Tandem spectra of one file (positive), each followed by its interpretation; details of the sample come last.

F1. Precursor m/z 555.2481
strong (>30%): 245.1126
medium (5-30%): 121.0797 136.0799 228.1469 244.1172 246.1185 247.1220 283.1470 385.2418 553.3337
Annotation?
Likely formula C28H34N4O8 ([M+H]+, ion C28H35N4O8+). A better scan would help confirm this. Retention time: 2.4 min.
Chance of each structure for C28H34N4O8 [M+H]+: NC(Cc1ccccc1)C(=O)NC(Cc1ccc(O)cc1)C(=O)N1CCCC1C(=O)NC(CCC(=O)O)C(=O)O (in silico) 0.18; none of these 0.82
Peak assignments: m/z 228.1469 C14H18N3+; m/z 244.1172 C11H18NO5+; m/z 245.1126 C10H17N2O5+; m/z 247.1220 C17H15N2+

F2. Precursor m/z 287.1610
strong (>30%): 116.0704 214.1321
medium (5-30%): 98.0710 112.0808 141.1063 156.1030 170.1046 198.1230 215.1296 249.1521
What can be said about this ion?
Tentative composition C13H23N2O5+. A better scan would help confirm this. Retention time: 2.4 min.
Peak assignments: m/z 116.0704 C5H10NO2+; m/z 156.1030 C8H14NO2+

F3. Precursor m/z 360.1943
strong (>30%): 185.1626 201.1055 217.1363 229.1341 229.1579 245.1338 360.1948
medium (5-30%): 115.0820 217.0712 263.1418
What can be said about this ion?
Tentative composition C19H26N3O4+. A better scan would help confirm this. Retention time: 2.4 min.
Chance of each structure for C19H25N3O4 [M+H]+: Pro-Phe-Pro, O=C(NC(Cc1ccccc1)C(=O)N1CCCC1C(=O)O)C1CCCN1 0.28; Phe-Pro-Pro, NC(Cc1ccccc1)C(=O)N1CCCC1C(=O)N1CCCC1C(=O)O 0.03; Pro-Pro-Phe, O=C(O)C(Cc1ccccc1)NC(=O)C1CCCN1C(=O)C1CCCN1 0.03; none of these 0.66
Peak assignments: m/z 185.1626 C10H21N2O+; m/z 229.1341 C14H17N2O+; m/z 229.1579 C16H21O+

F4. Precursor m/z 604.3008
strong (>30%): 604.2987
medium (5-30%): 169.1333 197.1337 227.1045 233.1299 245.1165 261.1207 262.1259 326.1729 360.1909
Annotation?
Tentative composition C29H42N5O9+. A better scan would help confirm this. Retention time: 2.4 min.
Chance of each structure for C29H41N5O9 [M+H]+: beta-casochemotide-1, CC(C)C(NC(=O)C1CCCN1C(=O)C(N)Cc1ccc(O)cc1)C(=O)NC(CCC(=O)O)C(=O)N1CCCC1C(=O)O 0.39; none of these 0.61
Peak assignments: m/z 169.1333 C9H17N2O+; m/z 197.1337 C15H17+; m/z 227.1045 C15H15O2+; m/z 245.1165 C15H17O3+; m/z 604.2987 precursor

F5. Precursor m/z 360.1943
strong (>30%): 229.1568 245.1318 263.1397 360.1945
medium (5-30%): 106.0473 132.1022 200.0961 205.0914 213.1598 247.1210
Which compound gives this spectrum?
Tentatively Pro-Phe-Pro, O=C(NC(Cc1ccccc1)C(=O)N1CCCC1C(=O)O)C1CCCN1 or a related isomer (C19H25N3O4, [M+H]+). Likely class: Polypeptides. A better scan would help confirm this. Retention time: 2.4 min.
Chance of each structure for C19H25N3O4 [M+H]+: Pro-Phe-Pro, O=C(NC(Cc1ccccc1)C(=O)N1CCCC1C(=O)O)C1CCCN1 0.62; Phe-Pro-Pro, NC(Cc1ccccc1)C(=O)N1CCCC1C(=O)N1CCCC1C(=O)O 0.06; none of these 0.32
Peak assignments: m/z 132.1022 C6H14NO2+; m/z 213.1598 C11H21N2O2+; m/z 229.1568 C16H21O+; m/z 247.1210 C17H15N2+; m/z 263.1397 C14H19N2O3+ (loss of C5H7NO); m/z 360.1945 precursor

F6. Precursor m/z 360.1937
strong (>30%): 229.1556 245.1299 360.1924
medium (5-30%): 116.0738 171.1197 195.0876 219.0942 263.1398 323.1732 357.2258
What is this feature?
Tentatively Pro-Phe-Pro, O=C(NC(Cc1ccccc1)C(=O)N1CCCC1C(=O)O)C1CCCN1 or a related isomer (C19H25N3O4, [M+H]+). Likely class: Polypeptides. A better scan would help confirm this. Retention time: 2.5 min.
Chance of each structure for C19H25N3O4 [M+H]+: Pro-Phe-Pro, O=C(NC(Cc1ccccc1)C(=O)N1CCCC1C(=O)O)C1CCCN1 0.65; Phe-Pro-Pro, NC(Cc1ccccc1)C(=O)N1CCCC1C(=O)N1CCCC1C(=O)O 0.07; none of these 0.28
Peak assignments: m/z 245.1299 C14H17N2O2+; m/z 263.1398 C14H19N2O3+ (loss of C5H7NO); m/z 360.1924 precursor

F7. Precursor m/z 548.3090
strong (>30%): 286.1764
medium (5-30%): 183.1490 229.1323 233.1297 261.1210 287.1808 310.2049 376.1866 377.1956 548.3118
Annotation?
Likely formula C27H41N5O7 ([M+H]+, ion C27H42N5O7+). Likely class: Polypeptides. A better scan would help confirm this. Retention time: 2.5 min.
Peak assignments: m/z 183.1490 C10H19N2O+; m/z 229.1323 C14H17N2O+; m/z 377.1956 C21H29O6+

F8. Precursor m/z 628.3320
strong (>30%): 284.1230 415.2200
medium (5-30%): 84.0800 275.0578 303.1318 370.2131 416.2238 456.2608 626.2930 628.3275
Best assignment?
Tentative formulas, best first: C31H50NO12+ (83% of fragment height). Fragments with one fitting formula: 84.0800 C5H10N+. Retention time: 2.5 min.

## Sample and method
Source: Staphylococcus aureus
Instrument: maXis
Clinical group: atopic dermatitis
Extract: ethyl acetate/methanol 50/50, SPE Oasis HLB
Material: bacterial isolate extract
Dataset: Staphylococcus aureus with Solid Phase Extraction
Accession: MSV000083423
